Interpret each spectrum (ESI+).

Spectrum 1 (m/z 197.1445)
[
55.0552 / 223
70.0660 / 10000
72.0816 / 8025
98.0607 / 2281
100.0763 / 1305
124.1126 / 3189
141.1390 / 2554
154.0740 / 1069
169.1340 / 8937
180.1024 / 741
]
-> No formula scored well. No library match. tR 332 s.

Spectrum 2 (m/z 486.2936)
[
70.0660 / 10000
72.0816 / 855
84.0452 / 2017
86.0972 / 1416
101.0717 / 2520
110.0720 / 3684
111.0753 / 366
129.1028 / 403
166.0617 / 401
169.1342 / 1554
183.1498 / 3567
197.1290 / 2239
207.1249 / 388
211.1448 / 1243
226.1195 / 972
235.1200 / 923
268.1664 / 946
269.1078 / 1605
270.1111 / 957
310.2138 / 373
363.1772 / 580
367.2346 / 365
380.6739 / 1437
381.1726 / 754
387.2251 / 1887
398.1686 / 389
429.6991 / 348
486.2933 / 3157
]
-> C22H40N5O7+; most likely C22H39N5O7 as [M+H]+. No structure assigned. tR 334 s.
Peak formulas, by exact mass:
70.0660 = C4H8N+
72.0816 = C4H10N+
84.0452 = C4H6NO+
86.0972 = C5H12N+
101.0717 = C4H9N2O+
110.0720 = C5H8N3+
129.1028 = C6H13N2O+
166.0617 = C7H8N3O2+
169.1342 = C9H17N2O+
183.1498 = C10H19N2O+
197.1290 = C10H17N2O2+
211.1448 = C11H19N2O2+
226.1195 = C10H16N3O3+
235.1200 = C11H15N4O2+
268.1664 = C13H22N3O3+
387.2251 = C17H31N4O6+ loss of C5H9NO
486.2933 = C22H40N5O7+ precursor

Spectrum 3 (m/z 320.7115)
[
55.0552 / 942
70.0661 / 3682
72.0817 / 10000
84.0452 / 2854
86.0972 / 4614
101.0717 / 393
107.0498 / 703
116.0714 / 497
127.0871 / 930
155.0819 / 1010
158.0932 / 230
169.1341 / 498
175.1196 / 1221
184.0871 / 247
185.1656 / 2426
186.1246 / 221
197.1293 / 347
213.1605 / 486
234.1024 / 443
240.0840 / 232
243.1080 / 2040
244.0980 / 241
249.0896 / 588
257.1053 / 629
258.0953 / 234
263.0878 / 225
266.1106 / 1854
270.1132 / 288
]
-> Fragments with one fitting formula: 107.0498 C7H7O+, 86.0972 C5H12N+. No formula scored well. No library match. tR 335 s.

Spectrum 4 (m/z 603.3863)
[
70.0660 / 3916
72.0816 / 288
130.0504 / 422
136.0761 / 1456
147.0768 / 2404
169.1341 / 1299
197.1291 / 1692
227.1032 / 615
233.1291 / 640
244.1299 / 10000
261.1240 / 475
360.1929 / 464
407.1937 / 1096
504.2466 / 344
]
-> Fragments with one fitting formula: 169.1341 C9H17N2O+, 147.0768 C5H11N2O3+, 136.0761 C8H10NO+. No formula scored well. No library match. tR 336 s.

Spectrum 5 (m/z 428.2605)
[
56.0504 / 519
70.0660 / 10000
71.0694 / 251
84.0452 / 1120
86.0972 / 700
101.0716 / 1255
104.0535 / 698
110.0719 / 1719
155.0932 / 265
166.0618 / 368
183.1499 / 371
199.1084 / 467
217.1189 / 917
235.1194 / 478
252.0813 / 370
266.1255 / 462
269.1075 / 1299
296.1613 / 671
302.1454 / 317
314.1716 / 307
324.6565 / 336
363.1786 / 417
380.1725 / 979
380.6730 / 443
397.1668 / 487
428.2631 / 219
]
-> Fragments with one fitting formula: 110.0719 C5H8N3+, 101.0716 C4H9N2O+, 86.0972 C5H12N+, 84.0452 C4H6NO+. No formula scored well. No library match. tR 336 s.

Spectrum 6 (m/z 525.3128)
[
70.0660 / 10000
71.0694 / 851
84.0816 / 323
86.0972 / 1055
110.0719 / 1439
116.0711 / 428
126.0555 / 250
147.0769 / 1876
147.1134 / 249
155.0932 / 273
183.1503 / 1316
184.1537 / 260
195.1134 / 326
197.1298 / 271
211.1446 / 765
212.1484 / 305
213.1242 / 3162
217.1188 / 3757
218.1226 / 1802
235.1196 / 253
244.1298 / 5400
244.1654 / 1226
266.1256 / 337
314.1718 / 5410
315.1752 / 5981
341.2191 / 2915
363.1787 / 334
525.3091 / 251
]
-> C25H42N5O7+; most likely C25H41N5O7 as [M+H]+. No structure assigned. What was isolated is the M+1 isotope of that ion. tR 338 s.

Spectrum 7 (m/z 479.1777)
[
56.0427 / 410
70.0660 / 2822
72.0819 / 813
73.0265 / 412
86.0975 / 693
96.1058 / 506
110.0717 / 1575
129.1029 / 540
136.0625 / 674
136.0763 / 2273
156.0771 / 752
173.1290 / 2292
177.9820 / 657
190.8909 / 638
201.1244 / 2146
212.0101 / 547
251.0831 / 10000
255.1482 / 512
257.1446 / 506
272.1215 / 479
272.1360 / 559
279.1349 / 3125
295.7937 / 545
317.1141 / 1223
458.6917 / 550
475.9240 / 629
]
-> Fragments with one fitting formula: 173.1290 C8H17N2O2+, 156.0771 C6H10N3O2+, 136.0763 C8H10NO+, 136.0625 C5H6N5+, 129.1029 C6H13N2O+, 110.0717 C5H8N3+. No formula scored well. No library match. tR 342 s.

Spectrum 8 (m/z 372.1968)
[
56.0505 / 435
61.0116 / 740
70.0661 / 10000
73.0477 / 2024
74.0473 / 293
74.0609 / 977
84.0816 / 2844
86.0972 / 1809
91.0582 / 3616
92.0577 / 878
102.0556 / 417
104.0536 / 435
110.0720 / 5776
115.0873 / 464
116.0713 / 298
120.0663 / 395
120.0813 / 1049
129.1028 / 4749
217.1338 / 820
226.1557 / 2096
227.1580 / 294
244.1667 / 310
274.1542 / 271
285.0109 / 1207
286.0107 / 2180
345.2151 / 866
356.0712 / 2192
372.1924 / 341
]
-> Fragments with one fitting formula: 129.1028 C6H13N2O+, 120.0813 C8H10N+, 110.0720 C5H8N3+, 86.0972 C5H12N+. No formula scored well. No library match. tR 346 s.

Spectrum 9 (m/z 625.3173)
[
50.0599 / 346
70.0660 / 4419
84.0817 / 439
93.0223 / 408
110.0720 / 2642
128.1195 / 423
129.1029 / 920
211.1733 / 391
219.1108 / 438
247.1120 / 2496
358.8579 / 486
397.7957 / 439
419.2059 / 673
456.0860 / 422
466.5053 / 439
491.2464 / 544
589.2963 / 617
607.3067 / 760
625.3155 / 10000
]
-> Neutral losses: H2O to 607.3067, 2 H2O to 589.2963. Fragments with one fitting formula: 129.1029 C6H13N2O+, 110.0720 C5H8N3+. No formula scored well. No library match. tR 346 s.

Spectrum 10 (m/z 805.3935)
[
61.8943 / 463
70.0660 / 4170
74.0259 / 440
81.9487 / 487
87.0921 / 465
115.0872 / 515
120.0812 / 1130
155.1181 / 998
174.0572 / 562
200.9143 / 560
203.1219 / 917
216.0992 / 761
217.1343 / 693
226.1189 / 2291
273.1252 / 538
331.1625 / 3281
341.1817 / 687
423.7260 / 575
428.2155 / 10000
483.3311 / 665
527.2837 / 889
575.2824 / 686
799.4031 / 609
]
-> Fragments with one fitting formula: 155.1181 C8H15N2O+, 120.0812 C8H10N+, 115.0872 C5H11N2O+. No formula scored well. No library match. tR 347 s.

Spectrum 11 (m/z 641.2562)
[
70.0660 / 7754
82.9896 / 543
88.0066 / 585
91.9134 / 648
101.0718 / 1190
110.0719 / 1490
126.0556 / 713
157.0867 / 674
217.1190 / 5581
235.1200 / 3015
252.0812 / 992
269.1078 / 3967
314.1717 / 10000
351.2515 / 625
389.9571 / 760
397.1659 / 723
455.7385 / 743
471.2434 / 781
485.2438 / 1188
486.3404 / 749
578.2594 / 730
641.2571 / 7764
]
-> Fragments with one fitting formula: 157.0867 C8H13O3+, 126.0556 C6H8NO2+, 110.0719 C5H8N3+, 101.0718 C4H9N2O+. No formula scored well. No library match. tR 348 s.

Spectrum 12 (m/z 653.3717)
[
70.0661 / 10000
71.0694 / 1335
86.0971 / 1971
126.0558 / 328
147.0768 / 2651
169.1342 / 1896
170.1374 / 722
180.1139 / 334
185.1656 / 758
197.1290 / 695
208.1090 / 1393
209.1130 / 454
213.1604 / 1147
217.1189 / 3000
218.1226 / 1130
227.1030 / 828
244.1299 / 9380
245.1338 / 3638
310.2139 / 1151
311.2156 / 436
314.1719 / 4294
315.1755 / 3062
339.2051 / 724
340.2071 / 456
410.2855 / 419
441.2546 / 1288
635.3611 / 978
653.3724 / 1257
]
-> C30H50N7O9+; most likely C30H49N7O9 as [M+H]+. No structure assigned. Class: Polypeptides. What was isolated is the M+1 isotope of that ion. tR 350 s.

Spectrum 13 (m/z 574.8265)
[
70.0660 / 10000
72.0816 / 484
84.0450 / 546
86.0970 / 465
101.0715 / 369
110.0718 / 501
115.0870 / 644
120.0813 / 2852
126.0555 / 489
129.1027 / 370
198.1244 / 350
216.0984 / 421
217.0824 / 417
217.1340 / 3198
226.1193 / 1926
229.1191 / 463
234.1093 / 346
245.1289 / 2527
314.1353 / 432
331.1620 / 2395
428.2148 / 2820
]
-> Fragments with one fitting formula: 120.0813 C8H10N+, 115.0870 C5H11N2O+, 110.0718 C5H8N3+, 84.0450 C4H6NO+. No formula scored well. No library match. tR 356 s.

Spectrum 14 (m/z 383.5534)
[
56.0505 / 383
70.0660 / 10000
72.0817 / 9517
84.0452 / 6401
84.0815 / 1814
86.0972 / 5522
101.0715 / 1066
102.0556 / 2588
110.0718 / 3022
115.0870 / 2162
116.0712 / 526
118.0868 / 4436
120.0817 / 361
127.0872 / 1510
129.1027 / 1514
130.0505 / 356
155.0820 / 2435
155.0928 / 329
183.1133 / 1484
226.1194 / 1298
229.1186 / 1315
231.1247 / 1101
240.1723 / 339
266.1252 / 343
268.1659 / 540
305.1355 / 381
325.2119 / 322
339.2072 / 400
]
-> Fragments with one fitting formula: 155.0820 C7H11N2O2+, 129.1027 C6H13N2O+, 127.0872 C6H11N2O+, 118.0868 C5H12NO2+, 116.0712 C5H10NO2+, 115.0870 C5H11N2O+, 110.0718 C5H8N3+, 102.0556 C4H8NO2+, 101.0715 C4H9N2O+, 86.0972 C5H12N+, 84.0815 C5H10N+. No formula scored well. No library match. tR 357 s.

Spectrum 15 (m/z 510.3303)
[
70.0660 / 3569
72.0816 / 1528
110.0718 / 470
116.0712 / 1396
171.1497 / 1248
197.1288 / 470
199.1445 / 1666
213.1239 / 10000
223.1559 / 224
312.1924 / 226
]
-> [M+H]+ of C25H43N5O6; a weak lead is CC(C)C(N)C(=O)NC(C(=O)NC(C(=O)N1CCCC1C(=O)N1CCCC1C(=O)O)C(C)C)C(C)C or something close to it. Class: Polypeptides. tR 360 s.
Candidates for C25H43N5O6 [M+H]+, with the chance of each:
CC(C)C(N)C(=O)NC(C(=O)NC(C(=O)N1CCCC1C(=O)N1CCCC1C(=O)O)C(C)C)C(C)C: 65%
not listed: 35%
Peak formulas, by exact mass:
70.0660 = C4H8N+
72.0816 = C4H10N+
110.0718 = C5H8N3+
116.0712 = C5H10NO2+
171.1497 = C9H19N2O+
197.1288 = C10H17N2O2+
199.1445 = C10H19N2O2+
213.1239 = C10H17N2O3+

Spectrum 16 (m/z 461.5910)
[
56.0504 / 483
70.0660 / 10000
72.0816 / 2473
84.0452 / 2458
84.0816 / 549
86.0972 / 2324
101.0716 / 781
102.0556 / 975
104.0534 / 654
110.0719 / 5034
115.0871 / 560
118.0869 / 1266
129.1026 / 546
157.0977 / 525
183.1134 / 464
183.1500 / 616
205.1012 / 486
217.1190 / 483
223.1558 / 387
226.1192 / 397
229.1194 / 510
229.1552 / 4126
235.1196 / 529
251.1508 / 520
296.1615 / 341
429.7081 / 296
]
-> Fragments with one fitting formula: 157.0977 C7H13N2O2+, 129.1026 C6H13N2O+, 118.0869 C5H12NO2+, 115.0871 C5H11N2O+, 110.0719 C5H8N3+, 102.0556 C4H8NO2+, 101.0716 C4H9N2O+, 86.0972 C5H12N+. No formula scored well. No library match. tR 362 s.

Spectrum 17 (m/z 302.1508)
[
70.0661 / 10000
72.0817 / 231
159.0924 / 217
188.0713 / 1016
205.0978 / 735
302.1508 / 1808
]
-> [M+H]+ of C16H19N3O3; a weak lead is prolyltryptophan, O=C(O)C(Cc1c[nH]c2ccccc12)NC(=O)C1CCCN1 or something close to it. tR 365 s.
Candidates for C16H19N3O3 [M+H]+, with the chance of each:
prolyltryptophan, O=C(O)C(Cc1c[nH]c2ccccc12)NC(=O)C1CCCN1: 44%
not listed: 56%
Peak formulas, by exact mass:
70.0661 = C4H8N+
188.0713 = C11H10NO2+
205.0978 = C11H13N2O2+ loss of C5H7NO
302.1508 = C16H20N3O3+ precursor

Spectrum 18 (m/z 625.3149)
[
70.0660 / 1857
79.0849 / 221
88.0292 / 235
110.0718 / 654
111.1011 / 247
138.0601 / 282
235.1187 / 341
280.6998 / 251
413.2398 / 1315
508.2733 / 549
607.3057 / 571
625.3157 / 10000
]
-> Neutral losses: H2O to 607.3057. Fragments with one fitting formula: 110.0718 C5H8N3+. No formula scored well. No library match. tR 368 s.

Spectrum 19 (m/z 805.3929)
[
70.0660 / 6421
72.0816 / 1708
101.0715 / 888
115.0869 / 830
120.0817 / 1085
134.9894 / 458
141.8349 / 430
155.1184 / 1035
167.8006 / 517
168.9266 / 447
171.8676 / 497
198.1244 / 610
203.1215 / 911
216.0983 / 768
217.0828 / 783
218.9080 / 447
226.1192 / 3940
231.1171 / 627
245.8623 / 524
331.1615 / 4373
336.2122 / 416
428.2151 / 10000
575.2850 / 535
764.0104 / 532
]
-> C37H57N8O10S+; most likely C37H56N8O10S as [M+H]+. No structure assigned. Class: Polypeptides. tR 368 s.
Candidates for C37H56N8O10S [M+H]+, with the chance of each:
CSCCC(NC(=O)C(N)C(C)C)C(=O)NC(Cc1ccccc1)C(=O)N1CCCC1C(=O)N1CCCC1C(=O)NC(CCC(N)=O)C(=O)NC(CO)C(=O)O (in silico): 19%
not listed: 81%
Peak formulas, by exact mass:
70.0660 = C4H8N+
72.0816 = C4H10N+
101.0715 = C4H9N2O+
115.0869 = C5H11N2O+
120.0817 = C8H10N+
155.1184 = C8H15N2O+
198.1244 = C9H16N3O2+
203.1215 = C9H19N2OS+
216.0983 = C8H14N3O4+
226.1192 = C10H16N3O3+
336.2122 = C18H30N3OS+
428.2151 = C18H30N5O7+

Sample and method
Organism: Rahnella aquatilis
Mass spectrometer: Q Exactive
Preparation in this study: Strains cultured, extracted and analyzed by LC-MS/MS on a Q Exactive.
This injection: strain: DSM 4594
Study: Tiny Earth JGI strains Batch 1
Keywords: Tiny Earth, JGI, Antibiotic Discovery
